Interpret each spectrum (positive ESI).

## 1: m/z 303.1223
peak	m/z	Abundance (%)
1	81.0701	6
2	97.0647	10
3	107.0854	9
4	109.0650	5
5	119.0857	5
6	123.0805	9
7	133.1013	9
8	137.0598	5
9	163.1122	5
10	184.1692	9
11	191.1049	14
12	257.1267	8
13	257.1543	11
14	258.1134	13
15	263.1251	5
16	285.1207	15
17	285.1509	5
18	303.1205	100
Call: Tentative composition C15H20NaO5+. This spectrum alone may not be enough to confirm it. (p = 0.67). Eluted at 5.2 min.
Fragment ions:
- 303.1205 precursor
- 191.1049 C10H16NaO2+
- 163.1122 C11H15O+
- 137.0598 C8H9O2+
- 133.1013 C10H13+
- 123.0805 C8H11O+
- 119.0857 C9H11+
- 109.0650 C7H9O+
- 107.0854 C8H11+
- 97.0647 C6H9O+
- 81.0701 C6H9+

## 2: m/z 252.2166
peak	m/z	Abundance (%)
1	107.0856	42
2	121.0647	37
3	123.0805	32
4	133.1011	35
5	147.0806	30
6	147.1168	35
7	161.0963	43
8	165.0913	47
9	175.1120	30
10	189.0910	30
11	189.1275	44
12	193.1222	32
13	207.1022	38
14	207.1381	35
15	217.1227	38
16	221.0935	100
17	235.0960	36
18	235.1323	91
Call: No confident match or formula. Eluted at 5.3 min.

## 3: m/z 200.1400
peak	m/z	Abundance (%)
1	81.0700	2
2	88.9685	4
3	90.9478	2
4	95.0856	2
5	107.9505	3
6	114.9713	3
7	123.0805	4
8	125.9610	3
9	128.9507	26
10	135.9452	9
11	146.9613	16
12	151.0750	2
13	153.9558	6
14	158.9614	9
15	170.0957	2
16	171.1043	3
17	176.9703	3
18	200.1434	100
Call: Likely inorganic or metal-containing ion. (p = 0.80). Eluted at 5.3 min.

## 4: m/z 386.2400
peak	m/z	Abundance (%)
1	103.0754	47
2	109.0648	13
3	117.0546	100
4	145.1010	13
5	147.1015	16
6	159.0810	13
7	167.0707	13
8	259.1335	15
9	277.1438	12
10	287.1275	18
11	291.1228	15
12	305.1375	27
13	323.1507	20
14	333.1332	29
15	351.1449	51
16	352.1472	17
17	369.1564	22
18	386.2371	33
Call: Tentative composition C16H36NO9+. This scan alone may not settle the call. Eluted at 4.9 min.

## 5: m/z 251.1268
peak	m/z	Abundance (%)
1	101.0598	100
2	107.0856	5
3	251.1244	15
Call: C14H19O4+; most likely C14H18O4 as [M+H]+. No structure assigned. (p = 0.84). Eluted at 5.0 min.
Fragment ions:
- 107.0856 C8H11+
- 101.0598 C5H9O2+

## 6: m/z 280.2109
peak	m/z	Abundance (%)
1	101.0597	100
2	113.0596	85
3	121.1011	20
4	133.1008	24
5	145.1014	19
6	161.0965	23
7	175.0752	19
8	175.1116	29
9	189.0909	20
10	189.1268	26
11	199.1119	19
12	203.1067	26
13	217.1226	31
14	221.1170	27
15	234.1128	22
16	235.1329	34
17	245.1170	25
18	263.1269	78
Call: Small ions: 133.1008 C10H13+, 121.1011 C9H13+. Eluted at 4.9 min.

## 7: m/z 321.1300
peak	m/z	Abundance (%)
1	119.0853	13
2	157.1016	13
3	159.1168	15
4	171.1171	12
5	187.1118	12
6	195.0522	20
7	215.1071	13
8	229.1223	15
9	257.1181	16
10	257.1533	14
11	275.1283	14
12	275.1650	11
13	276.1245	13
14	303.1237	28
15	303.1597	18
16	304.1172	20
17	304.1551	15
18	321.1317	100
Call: Tentative composition C15H22NaO6+. (p = 0.63). Eluted at 5.0 min.
Fragment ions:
- 321.1317 precursor
- 229.1223 C15H17O2+ loss of H5NaO4
- 215.1071 C14H15O2+
- 187.1118 C13H15O+
- 171.1171 C13H15+
- 159.1168 C12H15+
- 157.1016 C12H13+
- 119.0853 C9H11+

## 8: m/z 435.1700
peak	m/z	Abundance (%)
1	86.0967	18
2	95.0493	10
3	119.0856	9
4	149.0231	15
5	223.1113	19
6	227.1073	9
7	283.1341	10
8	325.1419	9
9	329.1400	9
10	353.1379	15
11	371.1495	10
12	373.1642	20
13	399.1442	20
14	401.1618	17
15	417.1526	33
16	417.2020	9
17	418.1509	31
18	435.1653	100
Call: Small ions: 119.0856 C9H11+, 86.0967 C5H12N+. Commonly read as 86.0967 (leucine or isoleucine immonium), though other structures fit. Eluted at 4.8 min.

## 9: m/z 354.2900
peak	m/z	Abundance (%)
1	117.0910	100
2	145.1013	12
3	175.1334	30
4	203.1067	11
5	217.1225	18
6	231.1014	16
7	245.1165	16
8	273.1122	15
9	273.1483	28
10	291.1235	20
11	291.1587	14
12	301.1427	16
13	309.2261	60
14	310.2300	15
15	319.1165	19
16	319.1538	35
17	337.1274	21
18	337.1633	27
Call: Small ions: 145.1013 C11H13+. Eluted at 5.3 min.

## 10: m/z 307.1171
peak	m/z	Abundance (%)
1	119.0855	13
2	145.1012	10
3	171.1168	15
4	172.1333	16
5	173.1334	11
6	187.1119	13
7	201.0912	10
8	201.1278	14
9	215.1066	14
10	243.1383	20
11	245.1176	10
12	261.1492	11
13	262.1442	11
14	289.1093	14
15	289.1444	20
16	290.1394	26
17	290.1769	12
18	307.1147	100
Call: Tentative composition C14H20NaO6+. This scan alone may not settle the call. (p = 0.69). Eluted at 5.1 min.
Fragment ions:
- 307.1147 precursor
- 215.1066 C14H15O2+ loss of H5NaO4
- 201.0912 C13H13O2+
- 187.1119 C13H15O+
- 171.1168 C13H15+
- 145.1012 C11H13+
- 119.0855 C9H11+

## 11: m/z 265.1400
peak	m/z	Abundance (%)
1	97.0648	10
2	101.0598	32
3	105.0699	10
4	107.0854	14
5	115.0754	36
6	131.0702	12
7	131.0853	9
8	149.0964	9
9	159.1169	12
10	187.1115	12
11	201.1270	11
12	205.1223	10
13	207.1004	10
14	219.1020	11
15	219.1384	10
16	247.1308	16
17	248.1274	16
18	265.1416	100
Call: Mass differences fit H2O to 247.1308. Small ions: 107.0854 C8H11+. Eluted at 5.1 min.

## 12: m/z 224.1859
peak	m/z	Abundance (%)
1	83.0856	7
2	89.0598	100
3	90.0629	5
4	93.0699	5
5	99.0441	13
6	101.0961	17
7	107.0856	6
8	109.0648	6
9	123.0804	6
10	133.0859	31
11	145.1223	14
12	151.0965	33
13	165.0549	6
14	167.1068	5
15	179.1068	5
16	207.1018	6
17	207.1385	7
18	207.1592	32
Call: Likely Triethylene glycol monobutyl ether, CCCCOCCOCCOCCO (C10H22O4, [M+NH4]+). Class: Organooxygen compounds. (p = 0.86). Eluted at 5.3 min.
Structure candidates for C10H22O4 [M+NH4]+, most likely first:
- Triethylene glycol monobutyl ether, CCCCOCCOCCOCCO: 0.86
- not listed: 0.14
Fragment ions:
- 207.1592 C10H23O4+ loss of NH3
- 151.0965 C6H15O4+ (*OCCOCCOCCO)
- 145.1223 C8H17O2+ (*CCOCCOCCCC)
- 123.0804 C8H11O+
- 109.0648 C7H9O+
- 107.0856 C8H11+
- 101.0961 C6H13O+ (*CCOCCCC)
- 99.0441 C5H7O2+
- 93.0699 C7H9+
- 89.0598 C4H9O2+ (*CCOCCO)
- 83.0856 C6H11+

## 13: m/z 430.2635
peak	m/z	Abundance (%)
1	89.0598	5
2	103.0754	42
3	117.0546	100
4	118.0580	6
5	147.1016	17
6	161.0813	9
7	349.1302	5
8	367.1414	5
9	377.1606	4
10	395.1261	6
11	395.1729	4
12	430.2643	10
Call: Tentatively COCCOCCOCCOCCOCCOCCOCCOCC(=O)OC or a related isomer (C18H36O10, [M+NH4]+). Class: Carboxylic acids and derivatives. (p = 0.51). Eluted at 5.1 min.
Structure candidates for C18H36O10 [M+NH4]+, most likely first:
- COCCOCCOCCOCCOCCOCCOCCOCC(=O)OC: 0.34
- COCCOCCOCCOCCOCCOCCOCCOCCC(=O)O: 0.07
- not listed: 0.59
Fragment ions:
- 430.2643 precursor
- 161.0813 C7H13O4+
- 147.1016 C7H15O3+
- 117.0546 C5H9O3+
- 103.0754 C5H11O2+
- 89.0598 C4H9O2+

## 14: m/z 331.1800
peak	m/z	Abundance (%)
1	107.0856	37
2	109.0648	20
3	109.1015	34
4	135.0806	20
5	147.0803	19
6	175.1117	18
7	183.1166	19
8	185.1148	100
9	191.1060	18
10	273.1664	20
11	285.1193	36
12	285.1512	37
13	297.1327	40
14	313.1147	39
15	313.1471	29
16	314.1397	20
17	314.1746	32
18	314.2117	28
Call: Small ions: 109.1015 C8H13+, 107.0856 C8H11+. Eluted at 5.1 min.

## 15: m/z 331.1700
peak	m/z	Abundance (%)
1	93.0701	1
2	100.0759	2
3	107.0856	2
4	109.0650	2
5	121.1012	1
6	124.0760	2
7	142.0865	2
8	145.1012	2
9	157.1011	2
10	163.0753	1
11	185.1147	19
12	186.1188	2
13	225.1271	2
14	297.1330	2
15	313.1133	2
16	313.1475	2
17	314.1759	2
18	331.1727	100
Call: Tentative composition C14H28NaO7+. This scan alone may not settle the call. (p = 0.67). Eluted at 5.0 min.
Fragment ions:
- 331.1727 precursor
- 185.1147 C8H18NaO3+
- 163.0753 C10H11O2+
- 157.1011 C12H13+
- 145.1012 C11H13+
- 121.1012 C9H13+
- 109.0650 C7H9O+
- 107.0856 C8H11+
- 93.0701 C7H9+

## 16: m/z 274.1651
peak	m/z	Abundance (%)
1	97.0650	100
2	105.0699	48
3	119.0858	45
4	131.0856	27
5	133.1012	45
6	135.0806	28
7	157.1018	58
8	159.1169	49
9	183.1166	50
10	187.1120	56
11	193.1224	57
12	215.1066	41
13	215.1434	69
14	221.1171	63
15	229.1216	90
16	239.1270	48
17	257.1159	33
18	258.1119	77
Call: Mass differences fit H2O + NH3 to 239.1270. Eluted at 5.3 min.

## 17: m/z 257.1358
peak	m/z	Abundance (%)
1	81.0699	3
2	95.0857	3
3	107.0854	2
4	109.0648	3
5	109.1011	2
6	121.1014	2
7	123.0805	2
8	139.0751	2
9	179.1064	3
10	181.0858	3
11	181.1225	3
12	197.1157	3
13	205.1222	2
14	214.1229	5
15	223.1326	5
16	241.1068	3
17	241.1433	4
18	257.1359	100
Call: Mass differences fit C2H4O2 to 197.1157. Small ions: 121.1014 C9H13+, 107.0854 C8H11+, 95.0857 C7H11+, 81.0699 C6H9+. Eluted at 5.1 min.

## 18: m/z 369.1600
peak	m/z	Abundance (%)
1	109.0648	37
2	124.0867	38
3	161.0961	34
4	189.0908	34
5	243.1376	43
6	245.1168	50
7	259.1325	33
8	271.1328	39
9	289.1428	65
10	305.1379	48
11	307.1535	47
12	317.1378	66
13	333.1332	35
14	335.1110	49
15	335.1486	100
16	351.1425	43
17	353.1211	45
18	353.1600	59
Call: No annotation. Eluted at 5.1 min.

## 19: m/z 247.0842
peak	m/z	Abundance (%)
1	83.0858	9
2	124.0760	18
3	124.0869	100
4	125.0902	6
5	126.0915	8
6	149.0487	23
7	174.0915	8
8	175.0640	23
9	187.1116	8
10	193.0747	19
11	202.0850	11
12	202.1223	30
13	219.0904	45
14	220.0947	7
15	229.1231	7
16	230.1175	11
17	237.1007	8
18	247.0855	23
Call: Likely calcium adduct ion: CaC9H19O5+. (p = 0.63). Eluted at 4.9 min.

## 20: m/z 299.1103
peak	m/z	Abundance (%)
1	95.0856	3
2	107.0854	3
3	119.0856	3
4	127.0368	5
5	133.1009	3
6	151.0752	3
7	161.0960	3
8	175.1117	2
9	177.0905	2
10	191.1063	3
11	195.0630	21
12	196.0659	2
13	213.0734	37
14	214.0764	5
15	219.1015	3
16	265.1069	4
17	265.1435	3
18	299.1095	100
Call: Tentative composition C12H20NaO7+. (p = 0.56). Eluted at 5.0 min.
Fragment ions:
- 299.1095 precursor
- 213.0734 C8H14NaO5+ loss of C4H6O2
- 195.0630 C8H12NaO4+
- 177.0905 C11H13O2+
- 161.0960 C11H13O+
- 151.0752 C9H11O2+
- 133.1009 C10H13+
- 127.0368 C4H8NaO3+
- 119.0856 C9H11+
- 107.0854 C8H11+
- 95.0856 C7H11+

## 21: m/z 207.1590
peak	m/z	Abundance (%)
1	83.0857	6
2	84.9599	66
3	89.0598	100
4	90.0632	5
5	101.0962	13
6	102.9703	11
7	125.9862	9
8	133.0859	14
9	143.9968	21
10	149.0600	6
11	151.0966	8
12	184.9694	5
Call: Likely Triethylene glycol monobutyl ether, CCCCOCCOCCOCCO (C10H22O4, [M+H]+). Class: Organooxygen compounds. (p = 0.83). Eluted at 5.3 min.
Structure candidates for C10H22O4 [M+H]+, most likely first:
- Triethylene glycol monobutyl ether, CCCCOCCOCCOCCO: 0.83
- not listed: 0.17
Fragment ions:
- 151.0966 C6H15O4+ (*OCCOCCOCCO)
- 133.0859 C6H13O3+ (*CCOCCOCCO)
- 101.0962 C6H13O+ (*CCOCCCC)
- 89.0598 C4H9O2+ (*CCOCCO)
- 83.0857 C6H11+

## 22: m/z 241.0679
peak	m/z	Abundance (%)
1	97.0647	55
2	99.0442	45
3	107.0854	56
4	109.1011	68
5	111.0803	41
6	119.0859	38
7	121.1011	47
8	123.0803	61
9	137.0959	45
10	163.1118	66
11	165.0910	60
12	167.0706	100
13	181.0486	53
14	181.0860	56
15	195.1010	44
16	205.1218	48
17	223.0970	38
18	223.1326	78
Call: Tentatively triacetin, CC(=O)OCC(COC(C)=O)OC(C)=O or a related isomer (C9H14O6, [M+Na]+). (p = 0.68). Eluted at 4.9 min.
Structure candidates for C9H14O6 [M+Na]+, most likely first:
- triacetin, CC(=O)OCC(COC(C)=O)OC(C)=O: 0.31
- not listed: 0.69
Fragment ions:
- 181.0486 C9H9O4+ loss of H5NaO2
- 167.0706 C9H11O3+ loss of H3NaO3
- 123.0803 C8H11O+
- 111.0803 C7H11O+
- 99.0442 C5H7O2+
- 97.0647 C6H9O+

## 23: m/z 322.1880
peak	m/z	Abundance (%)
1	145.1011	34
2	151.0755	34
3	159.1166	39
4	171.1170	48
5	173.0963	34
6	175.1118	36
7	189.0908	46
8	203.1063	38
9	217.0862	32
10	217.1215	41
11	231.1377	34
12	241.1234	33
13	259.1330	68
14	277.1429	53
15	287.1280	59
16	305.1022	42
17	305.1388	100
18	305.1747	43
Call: Small ions: 171.1170 C13H15+, 159.1166 C12H15+, 145.1011 C11H13+. Eluted at 5.0 min.

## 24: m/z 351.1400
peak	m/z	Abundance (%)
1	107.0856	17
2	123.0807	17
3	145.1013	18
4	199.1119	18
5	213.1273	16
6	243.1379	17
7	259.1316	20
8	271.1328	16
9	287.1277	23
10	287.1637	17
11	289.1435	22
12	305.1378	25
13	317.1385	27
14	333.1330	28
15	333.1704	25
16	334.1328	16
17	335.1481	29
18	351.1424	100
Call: Likely metal adduct ion. (p = 0.56). Eluted at 5.3 min.

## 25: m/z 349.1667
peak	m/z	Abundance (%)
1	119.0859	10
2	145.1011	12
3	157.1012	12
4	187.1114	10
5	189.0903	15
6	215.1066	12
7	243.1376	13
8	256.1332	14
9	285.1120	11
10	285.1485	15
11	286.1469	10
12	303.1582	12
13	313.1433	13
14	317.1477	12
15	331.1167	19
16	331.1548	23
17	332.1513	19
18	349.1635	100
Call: Likely calcium adduct ion: CaC16H30O4Na+. (p = 0.52). Eluted at 5.1 min.

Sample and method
Source given for the study: environmental samples
Instrument: Q Exactive
Preparation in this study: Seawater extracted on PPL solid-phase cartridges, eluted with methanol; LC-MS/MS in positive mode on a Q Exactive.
Method: positive mode
Material: seawater dissolved organic matter
Extract: PPL solid-phase extraction
Title: Marine DOM Hawaii K-Bay Survey
